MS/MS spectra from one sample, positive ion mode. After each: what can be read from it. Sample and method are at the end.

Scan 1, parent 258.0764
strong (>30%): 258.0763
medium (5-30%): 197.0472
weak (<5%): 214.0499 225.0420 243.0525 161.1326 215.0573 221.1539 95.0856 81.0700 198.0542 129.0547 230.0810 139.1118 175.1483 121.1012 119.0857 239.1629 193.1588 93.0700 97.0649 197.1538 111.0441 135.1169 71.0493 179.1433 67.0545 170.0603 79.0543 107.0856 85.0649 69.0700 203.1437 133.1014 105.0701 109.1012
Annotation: Ion C14H12NO4+, likely [M+H]+ of C14H11NO4; structure open. This scan alone may not settle the call. Confidence 0.88. tR 256 s.
Peak assignments: 67.0545 C5H7+ | 71.0493 C4H7O+ | 79.0543 C6H7+ | 105.0701 C8H9+ | 111.0441 C6H7O2+ | 170.0603 C11H8NO+ | 197.0472 C12H7NO2+• | 198.0542 C12H8NO2+ | 214.0499 C12H8NO3+ | 215.0573 C12H9NO3+• | 225.0420 C13H7NO3+• | 230.0810 C13H12NO3+ | 243.0525 C13H9NO4+• | 258.0763 C14H12NO4+ precursor

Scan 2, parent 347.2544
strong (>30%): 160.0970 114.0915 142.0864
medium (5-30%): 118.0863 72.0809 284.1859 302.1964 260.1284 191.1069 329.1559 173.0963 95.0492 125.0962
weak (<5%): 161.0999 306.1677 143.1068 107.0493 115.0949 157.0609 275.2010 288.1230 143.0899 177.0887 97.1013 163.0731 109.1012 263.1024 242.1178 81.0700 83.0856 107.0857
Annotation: Ion C17H35N2O5+, likely [M+NH4]+ of C17H31NO5; structure open. Confidence 0.76. tR 256 s.
Peak assignments: 72.0809 C4H10N+ | 95.0492 C6H7O+ | 114.0915 C6H12NO+ | 118.0863 C5H12NO2+ | 125.0962 C8H13O+ | 142.0864 C7H12NO2+ | 143.1068 C8H15O2+ | 160.0970 C7H14NO3+ | 173.0963 C12H13O+ | 284.1859 C15H26NO4+ | 302.1964 C15H28NO5+

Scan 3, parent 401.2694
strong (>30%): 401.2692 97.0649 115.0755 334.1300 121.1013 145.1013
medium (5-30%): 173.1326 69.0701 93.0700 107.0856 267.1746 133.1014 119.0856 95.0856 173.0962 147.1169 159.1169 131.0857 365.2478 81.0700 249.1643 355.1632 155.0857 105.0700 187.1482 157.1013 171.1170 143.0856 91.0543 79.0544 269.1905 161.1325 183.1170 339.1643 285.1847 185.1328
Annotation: Ion C25H37O4+, likely [M+H]+ of C25H36O4; structure open. Confidence 0.74. tR 257 s.
Structure candidates for C25H36O4 [M+H]+, most likely first: 11% Neocyclocitrinol C, CC(=CC(O)C(C)O)C1CCC2C3=CC(=O)C4CC(=CCC(O)C4)C3CCC12C | 11% Cyclocitrinol, CC(O)C=CC(C)(O)C1CCC2C3=CC(=O)C4CC(=CCC(O)C4)C3CCC21C | 7% Isocyclocitrinol B, CC=CC(O)C(C)(O)C1CCC2C3=CC(=O)C4CC(=CCC(O)C4)C3CCC21C | 71% none of these
Peak assignments: 69.0701 C5H9+ | 79.0544 C6H7+ | 81.0700 C6H9+ | 91.0543 C7H7+ | 93.0700 C7H9+ | 95.0856 C7H11+ | 97.0649 C6H9O+ | 105.0700 C8H9+ | 107.0856 C8H11+ | 115.0755 C6H11O2+ | 119.0856 C9H11+ | 121.1013 C9H13+ | 131.0857 C10H11+ | 133.1014 C10H13+ | 143.0856 C11H11+ | 145.1013 C11H13+ | 147.1169 C11H15+ | 155.0857 C12H11+ | 157.1013 C12H13+ | 159.1169 C12H15+ | 161.1325 C12H17+ | 171.1170 C13H15+ | 173.0962 C12H13O+ | 173.1326 C13H17+ | 183.1170 C14H15+ | 185.1328 C14H17+ | 187.1482 C14H19+ | 267.1746 C19H23O+ | 269.1905 C19H25O+ | 285.1847 C19H25O2+ | 365.2478 C25H33O2+ | 401.2692 C25H37O4+ precursor

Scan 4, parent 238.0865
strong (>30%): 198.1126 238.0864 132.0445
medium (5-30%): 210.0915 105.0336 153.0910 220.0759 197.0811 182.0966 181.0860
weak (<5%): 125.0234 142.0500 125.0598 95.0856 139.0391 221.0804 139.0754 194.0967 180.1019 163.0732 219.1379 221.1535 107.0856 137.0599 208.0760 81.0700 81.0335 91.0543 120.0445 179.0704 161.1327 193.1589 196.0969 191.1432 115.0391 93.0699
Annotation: Mass differences fit H2O to 220.0759, CO to 210.0915. tR 257 s.

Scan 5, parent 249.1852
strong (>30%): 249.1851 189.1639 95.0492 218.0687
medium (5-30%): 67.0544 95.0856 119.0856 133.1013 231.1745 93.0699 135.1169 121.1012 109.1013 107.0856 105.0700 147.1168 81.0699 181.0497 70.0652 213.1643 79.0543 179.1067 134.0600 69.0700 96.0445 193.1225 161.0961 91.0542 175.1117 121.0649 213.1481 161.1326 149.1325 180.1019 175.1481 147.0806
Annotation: Mass differences fit H2O to 231.1745, 2 H2O to 213.1643, C4H8 to 193.1225, C2H4O2 to 189.1639. By mass alone: 161.1326 C12H17+, 149.1325 C11H17+, 147.1168 C11H15+, 135.1169 C10H15+, 133.1013 C10H13+, 121.1012 C9H13+, 121.0649 C8H9O+, 119.0856 C9H11+, 109.1013 C8H13+, 107.0856 C8H11+, 105.0700 C8H9+, 95.0856 C7H11+, 95.0492 C6H7O+, 93.0699 C7H9+, 91.0542 C7H7+, 81.0699 C6H9+, 79.0543 C6H7+, 70.0652 C4H8N+, 69.0700 C5H9+, 67.0544 C5H7+. tR 257 s.

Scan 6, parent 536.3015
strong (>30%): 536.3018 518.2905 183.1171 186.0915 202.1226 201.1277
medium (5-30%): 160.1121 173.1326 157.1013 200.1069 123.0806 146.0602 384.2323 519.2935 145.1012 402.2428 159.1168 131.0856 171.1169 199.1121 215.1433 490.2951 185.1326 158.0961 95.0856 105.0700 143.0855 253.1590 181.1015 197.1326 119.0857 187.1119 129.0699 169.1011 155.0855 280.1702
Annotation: Formula candidates: C32H42NO6+ 0.83; C27H47NNaO6S+ 0.08. Under C32H42NO6+: assigned ions: 518.2905 C32H40NO5+, 490.2951 C31H40NO4+, 402.2428 C27H32NO2+, 384.2323 C27H30NO+, 280.1702 C19H22NO+, 253.1590 C18H21O+, 215.1433 C15H19O+, 202.1226 C13H16NO+, 201.1277 C14H17O+, 200.1069 C13H14NO+, 199.1121 C14H15O+, 197.1326 C15H17+, 187.1119 C13H15O+, 186.0915 C12H12NO+, 185.1326 C14H17+, 183.1171 C14H15+, 181.1015 C14H13+, 173.1326 C13H17+, 171.1169 C13H15+, 169.1011 C13H13+, 160.1121 C11H14N+, 159.1168 C12H15+, 158.0961 C11H12N+, 157.1013 C12H13+, 155.0855 C12H11+, 146.0602 C9H8NO+, 145.1012 C11H13+, 143.0855 C11H11+, 131.0856 C10H11+, 129.0699 C10H9+, 123.0806 C8H11O+, 119.0857 C9H11+, 105.0700 C8H9+, 95.0856 C7H11+. Mass differences fit H2O to 518.2905, CH2O2 to 490.2951. tR 259 s.

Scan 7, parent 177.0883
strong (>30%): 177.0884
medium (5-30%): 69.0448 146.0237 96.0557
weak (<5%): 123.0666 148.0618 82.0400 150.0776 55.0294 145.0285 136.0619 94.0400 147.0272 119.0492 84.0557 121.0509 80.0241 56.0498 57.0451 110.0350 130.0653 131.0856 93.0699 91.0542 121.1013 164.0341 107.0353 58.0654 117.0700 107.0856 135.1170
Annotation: Ion C7H9N6+, likely [M+H]+ of C7H8N6; structure open. Confidence 0.72. tR 260 s.
Peak assignments: 55.0294 C2H3N2+ | 56.0498 C3H6N+ | 57.0451 C2H5N2+ | 69.0448 C3H5N2+ | 80.0241 C3H2N3+ | 82.0400 C3H4N3+ | 84.0557 C3H6N3+ | 94.0400 C4H4N3+ | 96.0557 C4H6N3+ | 121.0509 C5H5N4+ | 123.0666 C5H7N4+ | 136.0619 C5H6N5+ | 148.0618 C6H6N5+ | 150.0776 C6H8N5+ | 177.0884 C7H9N6+ precursor

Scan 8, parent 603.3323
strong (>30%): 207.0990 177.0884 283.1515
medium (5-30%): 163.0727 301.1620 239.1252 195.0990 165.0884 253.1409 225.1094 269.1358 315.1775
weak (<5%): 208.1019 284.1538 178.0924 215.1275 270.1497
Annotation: No confident match or formula. tR 260 s.

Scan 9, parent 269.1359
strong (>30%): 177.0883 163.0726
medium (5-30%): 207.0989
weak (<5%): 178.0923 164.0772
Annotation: Formula candidates: C12H22NaO5+ 0.12. tR 261 s.

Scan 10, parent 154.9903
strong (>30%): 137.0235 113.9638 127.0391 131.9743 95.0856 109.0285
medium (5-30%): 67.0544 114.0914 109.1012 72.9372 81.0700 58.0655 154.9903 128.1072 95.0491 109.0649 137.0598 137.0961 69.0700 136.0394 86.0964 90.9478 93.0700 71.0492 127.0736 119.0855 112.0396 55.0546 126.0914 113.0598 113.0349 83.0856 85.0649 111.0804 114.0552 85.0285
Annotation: Likely iron adduct ion: FeC4H7N2O+. Confidence 0.93. tR 261 s.

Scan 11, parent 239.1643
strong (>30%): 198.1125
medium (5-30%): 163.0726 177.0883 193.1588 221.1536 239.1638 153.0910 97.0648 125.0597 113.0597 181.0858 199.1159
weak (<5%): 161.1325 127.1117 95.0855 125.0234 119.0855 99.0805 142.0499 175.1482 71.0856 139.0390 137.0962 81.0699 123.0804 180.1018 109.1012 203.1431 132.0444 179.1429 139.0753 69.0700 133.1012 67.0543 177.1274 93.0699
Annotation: Tentative composition C14H23O3+. Some main peaks are unassigned, so the spectrum may be mixed. tR 262 s.

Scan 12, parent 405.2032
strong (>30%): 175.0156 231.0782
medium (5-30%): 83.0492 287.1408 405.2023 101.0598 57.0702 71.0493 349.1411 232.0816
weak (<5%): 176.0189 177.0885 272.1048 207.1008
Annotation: Formula candidates: C24H30NaO4+ 0.14. By mass alone: 101.0598 C5H9O2+, 83.0492 C5H7O+, 71.0493 C4H7O+, 57.0702 C4H9+. tR 263 s.

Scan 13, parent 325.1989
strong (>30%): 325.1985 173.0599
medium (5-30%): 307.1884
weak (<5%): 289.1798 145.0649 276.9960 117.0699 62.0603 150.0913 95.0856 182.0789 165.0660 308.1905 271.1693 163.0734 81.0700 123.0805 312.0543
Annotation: The ion is C16H30NaO5+. Another ion of the same compound would help confirm this. tR 263 s.

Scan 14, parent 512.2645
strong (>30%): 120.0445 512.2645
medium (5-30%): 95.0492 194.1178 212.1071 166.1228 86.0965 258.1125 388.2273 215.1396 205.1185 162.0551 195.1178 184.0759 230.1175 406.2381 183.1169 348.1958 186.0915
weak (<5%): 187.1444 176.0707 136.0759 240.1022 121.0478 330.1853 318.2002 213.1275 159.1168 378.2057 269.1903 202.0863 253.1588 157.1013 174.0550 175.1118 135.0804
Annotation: By mass alone: 166.1228 C10H16NO+, 95.0492 C6H7O+, 86.0965 C5H12N+. tR 264 s.

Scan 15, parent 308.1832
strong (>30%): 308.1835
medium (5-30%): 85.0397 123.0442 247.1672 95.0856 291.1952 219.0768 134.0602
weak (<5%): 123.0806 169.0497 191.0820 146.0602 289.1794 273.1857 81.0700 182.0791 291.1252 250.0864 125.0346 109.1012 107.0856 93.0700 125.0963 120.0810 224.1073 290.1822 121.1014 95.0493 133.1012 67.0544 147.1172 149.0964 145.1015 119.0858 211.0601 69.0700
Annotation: The ion is C15H27NNaO4+. Another ion of the same compound would help confirm this. Confidence 0.93. tR 264 s.
Peak assignments: 67.0544 C5H7+ | 69.0700 C5H9+ | 81.0700 C6H9+ | 93.0700 C7H9+ | 95.0493 C6H7O+ | 95.0856 C7H11+ | 107.0856 C8H11+ | 109.1012 C8H13+ | 119.0858 C9H11+ | 120.0810 C8H10N+ | 121.1014 C9H13+ | 123.0442 C7H7O2+ | 123.0806 C8H11O+ | 125.0963 C8H13O+ | 133.1012 C10H13+ | 134.0602 C8H8NO+ | 145.1015 C11H13+ | 146.0602 C9H8NO+ | 147.1172 C11H15+ | 149.0964 C10H13O+ | 169.0497 C8H9O4+ | 182.0791 C7H13NNaO3+ | 247.1672 C14H24NaO2+ | 308.1835 C15H27NNaO4+ precursor

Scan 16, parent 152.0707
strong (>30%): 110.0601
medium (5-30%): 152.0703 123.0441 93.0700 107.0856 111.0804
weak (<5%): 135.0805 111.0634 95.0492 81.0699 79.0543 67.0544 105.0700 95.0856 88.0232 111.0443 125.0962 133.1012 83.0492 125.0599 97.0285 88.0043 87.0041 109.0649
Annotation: [M+H]+ of C8H9NO2; best candidate, uncertain: Acetaminophen, CC(=O)Nc1ccc(O)cc1. Confidence 0.50. tR 266 s.
Structure candidates for C8H9NO2 [M+H]+, most likely first: 50% Acetaminophen, CC(=O)Nc1ccc(O)cc1 | 13% 3-Acetamidophenol, CC(=O)Nc1cccc(O)c1 | 3% N-(6-oxocyclohexa-1,4-dien-1-yl)acetamide, CC(=O)NC1=CCC=CC1=O | 34% none of these
Peak assignments: 93.0700 C7H9+ | 95.0492 C6H7O+ | 110.0601 C6H8NO+ | 123.0441 C7H7O2+ | 152.0703 C8H10NO2+ precursor

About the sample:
Study organism: Alternaria
MS platform: Q Exactive
Preparation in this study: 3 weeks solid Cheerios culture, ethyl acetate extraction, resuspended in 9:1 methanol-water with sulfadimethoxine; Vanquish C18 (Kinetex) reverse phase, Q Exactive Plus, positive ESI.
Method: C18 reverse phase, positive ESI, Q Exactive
Extract: ethyl acetate
Material: fungal culture extract
Time: 3 weeks
Dataset: Chemical and Genetic Fungal Diversity
MassIVE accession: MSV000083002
